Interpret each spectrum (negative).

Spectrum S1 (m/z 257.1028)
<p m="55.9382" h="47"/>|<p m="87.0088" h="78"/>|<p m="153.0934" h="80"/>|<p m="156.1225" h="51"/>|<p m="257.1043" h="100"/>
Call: Composition C12H17O6-; not identified further. A better scan would help confirm this. The spectrum may be mixed. Retention 18.5 min. CE 30.

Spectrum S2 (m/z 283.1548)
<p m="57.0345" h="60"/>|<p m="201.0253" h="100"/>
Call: Ion formula probably C15H23O5-. A better scan would help confirm this. The spectrum may be mixed. Retention 18.5 min. CE 30.

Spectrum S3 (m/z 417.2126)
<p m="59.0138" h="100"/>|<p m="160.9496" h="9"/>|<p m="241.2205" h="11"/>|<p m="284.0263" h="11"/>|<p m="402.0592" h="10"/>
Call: Composition C20H33O9-; not identified further. A better scan would help confirm this. The spectrum may be mixed. Retention 18.5 min. CE 30.
Peak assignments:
  59.0138 C2H3O2-

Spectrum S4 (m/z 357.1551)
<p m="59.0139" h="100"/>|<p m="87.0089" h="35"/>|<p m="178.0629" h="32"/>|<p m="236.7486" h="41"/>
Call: Ion formula probably C17H25O8-. The spectrum may be mixed. Retention 18.5 min. CE 30.
Peak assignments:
  59.0139 C2H3O2-
  87.0089 C3H3O3-
  178.0629 C10H10O3-•

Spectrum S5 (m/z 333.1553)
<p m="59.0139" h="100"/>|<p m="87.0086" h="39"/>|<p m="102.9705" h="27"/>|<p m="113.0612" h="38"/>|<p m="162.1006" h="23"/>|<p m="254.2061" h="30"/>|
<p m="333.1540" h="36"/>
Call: Ion formula probably C15H25O8-. Retention 18.5 min. CE 30.
Peak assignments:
  59.0139 C2H3O2-
  87.0086 C3H3O3-
  113.0612 C6H9O2-
  333.1540 precursor

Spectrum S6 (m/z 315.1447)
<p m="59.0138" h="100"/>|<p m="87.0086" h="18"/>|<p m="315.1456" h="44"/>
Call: Ion formula probably C15H23O7-. Retention 18.5 min. CE 30.
Peak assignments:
  59.0138 C2H3O2-
  87.0086 C3H3O3-
  315.1456 precursor

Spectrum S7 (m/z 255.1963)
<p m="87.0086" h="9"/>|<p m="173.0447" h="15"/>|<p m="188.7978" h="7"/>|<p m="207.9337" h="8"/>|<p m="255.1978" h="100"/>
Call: Ion formula probably C15H27O3-. The spectrum may be mixed. Retention 18.5 min. CE 30.

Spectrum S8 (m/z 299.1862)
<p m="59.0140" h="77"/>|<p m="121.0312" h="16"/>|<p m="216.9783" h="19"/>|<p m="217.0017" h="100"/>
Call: Composition C16H27O5-; not identified further. This ion alone may not settle the call. The spectrum may be mixed. Retention 18.6 min. CE 30.

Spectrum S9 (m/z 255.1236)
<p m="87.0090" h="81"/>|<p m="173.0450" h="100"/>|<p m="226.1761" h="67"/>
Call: Ion formula probably C13H19O5-. The spectrum may be mixed. Retention 18.5 min. CE 30.
Peak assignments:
  87.0090 C3H3O3-
  173.0450 C7H9O5- loss of C6H10

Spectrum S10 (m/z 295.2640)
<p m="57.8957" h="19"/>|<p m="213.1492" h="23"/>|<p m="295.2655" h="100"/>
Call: Ion formula probably C19H35O2-. Possibly formed in the source. Retention 18.5 min. CE 30.

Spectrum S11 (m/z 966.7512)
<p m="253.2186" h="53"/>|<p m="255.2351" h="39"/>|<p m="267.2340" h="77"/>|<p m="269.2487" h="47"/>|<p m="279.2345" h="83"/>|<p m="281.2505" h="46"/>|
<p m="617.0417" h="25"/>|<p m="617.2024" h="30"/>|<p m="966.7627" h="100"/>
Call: Ion formula probably C56H105NO9P-. A better scan would help confirm this. Retention 18.5 min. CE 30.

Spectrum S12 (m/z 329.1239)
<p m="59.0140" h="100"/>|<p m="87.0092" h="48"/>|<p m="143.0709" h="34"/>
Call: Ion formula probably C15H21O8-. A better scan would help confirm this. The spectrum may be mixed. Retention 18.6 min. CE 30.
Peak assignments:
  59.0140 C2H3O2-
  87.0092 C3H3O3-
  143.0709 C7H11O3-

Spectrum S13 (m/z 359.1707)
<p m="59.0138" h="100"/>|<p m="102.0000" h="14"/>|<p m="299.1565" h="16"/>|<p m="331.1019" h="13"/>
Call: Ion formula probably C17H27O8-. Retention 18.5 min. CE 30.
Peak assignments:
  59.0138 C2H3O2-

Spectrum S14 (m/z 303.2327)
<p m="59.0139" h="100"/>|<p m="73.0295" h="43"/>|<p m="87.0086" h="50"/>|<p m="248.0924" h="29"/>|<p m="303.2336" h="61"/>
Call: Ion formula probably C20H31O2-. The spectrum may be mixed. Retention 18.5 min. CE 30.
Peak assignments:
  59.0139 C2H3O2-
  73.0295 C3H5O2-
  303.2336 precursor

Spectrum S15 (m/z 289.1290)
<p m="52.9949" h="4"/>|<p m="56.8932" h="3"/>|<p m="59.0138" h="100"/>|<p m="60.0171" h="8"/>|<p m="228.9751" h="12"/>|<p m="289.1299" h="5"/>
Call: Ion formula probably C13H21O7-. A better scan would help confirm this. The spectrum may be mixed. Retention 18.5 min. CE 30.
Peak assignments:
  59.0138 C2H3O2-
  289.1299 precursor

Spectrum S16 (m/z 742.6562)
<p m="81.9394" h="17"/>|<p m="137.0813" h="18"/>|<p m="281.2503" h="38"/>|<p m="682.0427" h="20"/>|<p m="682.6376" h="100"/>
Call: Ion formula probably C44H88NO7-. Retention 18.5 min. CE 30.

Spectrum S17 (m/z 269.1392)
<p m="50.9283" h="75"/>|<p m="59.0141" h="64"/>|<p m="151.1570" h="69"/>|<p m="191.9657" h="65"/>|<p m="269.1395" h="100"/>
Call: Ion formula probably C14H21O5-. A better scan would help confirm this. The spectrum may be mixed. Retention 18.5 min. CE 30.

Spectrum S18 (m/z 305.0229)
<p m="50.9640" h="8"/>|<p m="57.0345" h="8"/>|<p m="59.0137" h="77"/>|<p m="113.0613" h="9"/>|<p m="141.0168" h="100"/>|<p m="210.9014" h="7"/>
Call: Likely salt cluster ion: C8H12O8Na3-. The spectrum may be mixed. Retention 18.5 min. CE 30.

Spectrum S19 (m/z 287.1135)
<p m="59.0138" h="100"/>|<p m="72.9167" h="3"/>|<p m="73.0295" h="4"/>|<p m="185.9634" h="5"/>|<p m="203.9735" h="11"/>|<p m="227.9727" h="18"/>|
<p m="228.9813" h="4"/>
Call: Ion formula probably C13H19O7-. The spectrum may be mixed. Retention 18.5 min. CE 30.
Peak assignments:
  59.0138 C2H3O2-

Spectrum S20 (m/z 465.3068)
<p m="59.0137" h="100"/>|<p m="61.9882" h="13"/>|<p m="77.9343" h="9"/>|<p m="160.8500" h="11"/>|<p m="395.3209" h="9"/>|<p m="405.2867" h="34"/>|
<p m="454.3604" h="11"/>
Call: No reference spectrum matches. Formula candidates: C23H45O9- (score 0.54, explains 49%). Assuming C23H45O9-: main product ions: 405.2867 C21H41O7-, 59.0137 C2H3O2-. Losses from the precursor: C2H4O2 to 405.2867. Retention 18.5 min. CE 30.

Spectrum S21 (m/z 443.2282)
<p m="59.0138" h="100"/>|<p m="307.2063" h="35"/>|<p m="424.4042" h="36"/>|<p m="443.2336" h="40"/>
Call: Ion formula probably C22H35O9-. This ion alone may not settle the call. The spectrum may be mixed. Retention 18.5 min. CE 30.
Peak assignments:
  59.0138 C2H3O2-
  443.2336 precursor

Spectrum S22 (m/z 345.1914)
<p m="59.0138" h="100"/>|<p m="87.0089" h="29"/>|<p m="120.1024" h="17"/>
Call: Ion formula probably C17H29O7-. The spectrum may be mixed. Retention 18.5 min. CE 30.
Peak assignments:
  59.0138 C2H3O2-
  87.0089 C3H3O3-

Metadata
Organism: Caenorhabditis elegans
Acquired on: Thermo Orbitrap ID-X Tribrid
Preparation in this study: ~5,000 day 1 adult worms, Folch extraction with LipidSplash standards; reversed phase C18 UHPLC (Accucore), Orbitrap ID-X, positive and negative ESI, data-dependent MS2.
Run details: time: day 1 adult; medium: NGM plates with OP50, 51 mM NaCl; genotype: osm-8(dr170) mutant; material: whole worms (day 1 adults); method: negative mode lipidomics, C18
Title: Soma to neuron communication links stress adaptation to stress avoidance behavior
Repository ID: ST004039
